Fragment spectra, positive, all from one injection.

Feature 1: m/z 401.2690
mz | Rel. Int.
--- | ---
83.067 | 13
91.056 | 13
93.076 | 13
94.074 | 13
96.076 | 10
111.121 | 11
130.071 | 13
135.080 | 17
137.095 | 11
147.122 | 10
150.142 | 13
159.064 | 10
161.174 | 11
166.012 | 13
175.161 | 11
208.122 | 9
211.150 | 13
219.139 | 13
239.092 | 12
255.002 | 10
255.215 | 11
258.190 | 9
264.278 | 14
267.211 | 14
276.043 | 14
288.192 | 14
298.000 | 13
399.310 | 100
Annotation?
Ion formula probably C23H38NaO4+. This ion alone may not settle the call. Much of the strong signal is not assigned to this ion. Elutes at 479 s.

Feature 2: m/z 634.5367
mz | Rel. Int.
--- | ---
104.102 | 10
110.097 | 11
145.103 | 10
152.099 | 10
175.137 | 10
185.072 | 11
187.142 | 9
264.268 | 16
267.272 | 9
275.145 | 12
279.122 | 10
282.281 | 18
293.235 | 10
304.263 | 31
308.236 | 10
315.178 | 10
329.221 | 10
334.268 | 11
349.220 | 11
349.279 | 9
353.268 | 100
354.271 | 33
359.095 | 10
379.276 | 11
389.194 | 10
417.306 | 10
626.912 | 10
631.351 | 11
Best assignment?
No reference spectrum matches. No formula scored well. Low-mass fragments fit 110.097 C7H12N+. Elutes at 507 s.

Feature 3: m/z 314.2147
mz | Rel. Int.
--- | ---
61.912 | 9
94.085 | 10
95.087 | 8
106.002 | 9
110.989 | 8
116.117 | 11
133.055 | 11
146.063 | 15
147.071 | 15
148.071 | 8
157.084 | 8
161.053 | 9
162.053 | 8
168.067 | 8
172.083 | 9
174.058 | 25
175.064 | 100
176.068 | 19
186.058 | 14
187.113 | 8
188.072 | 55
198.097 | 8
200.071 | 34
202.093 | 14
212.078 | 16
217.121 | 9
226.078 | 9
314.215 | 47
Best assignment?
Ion C20H28NO2+, likely [M+H]+ of C20H27NO2; structure open. A better scan would help confirm this. Elutes at 517 s.
Peak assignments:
- 95.087 C7H11+
- 187.113 C13H15O+ (C7H13NO lost)
- 188.072 C11H10NO2+ (C9H18 lost)
- 200.071 C12H10NO2+ (C8H18 lost)
- 217.121 C14H17O2+ (C6H11N lost)
- 314.215 C20H28NO2+ precursor
Ranked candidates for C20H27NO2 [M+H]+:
- 1-hydroxy-2-[(Z)-undec-4-enyl]quinolin-4-one, CCCCCCC=CCCCc1cc(=O)c2ccccc2n1O (0.10)
- 1-methoxy-3-methyl-2-[(E)-non-2-enyl]quinolin-4-one, CCCCCCC=CCc1c(C)c(=O)c2ccccc2n1OC (0.07)
- 2-((Z)-undec-4'-enyl)-4-hydroxyquinoline N-oxide, CCCCCCC=CCCCc1cc(O)c2ccccc2[n+]1[O-] (0.05)
- none of these (0.78)

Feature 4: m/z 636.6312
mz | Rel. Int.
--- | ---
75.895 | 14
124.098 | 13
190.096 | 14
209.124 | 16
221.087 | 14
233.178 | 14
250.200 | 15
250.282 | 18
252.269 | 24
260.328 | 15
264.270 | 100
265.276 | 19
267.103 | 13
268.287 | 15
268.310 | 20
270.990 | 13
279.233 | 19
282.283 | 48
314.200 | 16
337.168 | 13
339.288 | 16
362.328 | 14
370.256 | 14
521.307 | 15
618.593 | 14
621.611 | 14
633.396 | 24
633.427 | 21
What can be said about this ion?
Tentatively the lipid Cer 41:1;O2 (C41H81NO3, [M+H]+). Much of the strong signal is not assigned to this ion. Elutes at 642 s.

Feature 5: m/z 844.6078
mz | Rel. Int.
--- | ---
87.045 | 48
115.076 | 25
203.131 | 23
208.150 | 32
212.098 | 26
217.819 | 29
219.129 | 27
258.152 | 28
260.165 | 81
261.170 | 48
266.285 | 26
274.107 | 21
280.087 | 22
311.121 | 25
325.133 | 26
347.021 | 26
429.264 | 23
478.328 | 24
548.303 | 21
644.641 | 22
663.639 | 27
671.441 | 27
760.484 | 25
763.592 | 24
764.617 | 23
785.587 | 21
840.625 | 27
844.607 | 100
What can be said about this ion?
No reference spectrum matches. No formula scored well. Low-mass fragments fit 115.076 C6H11O2+, 87.045 C4H7O2+. Elutes at 714 s.

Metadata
Study organism: Homo sapiens
Mass spectrometer: maXis
Preparation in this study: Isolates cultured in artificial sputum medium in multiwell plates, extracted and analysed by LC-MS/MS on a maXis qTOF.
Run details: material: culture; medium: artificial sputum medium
Study: CF Strains ASM Media
